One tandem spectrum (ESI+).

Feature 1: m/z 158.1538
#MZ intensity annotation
57.0703 94 C4H9+
60.0448 34 C2H6NO+ (C7H14 lost)
70.0651 28 C4H8N+ (C5H12O lost)
72.0812 26 C4H10N+ (C5H10O lost)
86.0601 23 C4H8NO+ (C5H12 lost)
86.0966 35 C5H12N+ (C4H8O lost)
98.0599 24
99.0804 108 C6H11O+ (C3H9N lost)
100.0759 166 C5H10NO+ (C4H10 lost)
102.0914 317 C5H12NO+ (C4H8 lost)
112.1121 39 C7H14N+ (C2H6O lost)
113.0708 141
142.0861 22
158.1539 999 precursor
-> Ion C9H20NO+, likely [M+H]+ of C9H19NO; structure open. Estimated probability 0.86. Retention time: 6.5 min.

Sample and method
Source given for the study: environmental samples
Instrument: Q Exactive
Preparation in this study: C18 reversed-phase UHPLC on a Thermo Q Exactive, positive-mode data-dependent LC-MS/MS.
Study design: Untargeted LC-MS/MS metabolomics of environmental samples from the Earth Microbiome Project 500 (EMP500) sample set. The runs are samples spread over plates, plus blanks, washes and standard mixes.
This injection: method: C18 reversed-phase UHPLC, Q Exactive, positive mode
Data set: EMP 500 Metabolomics
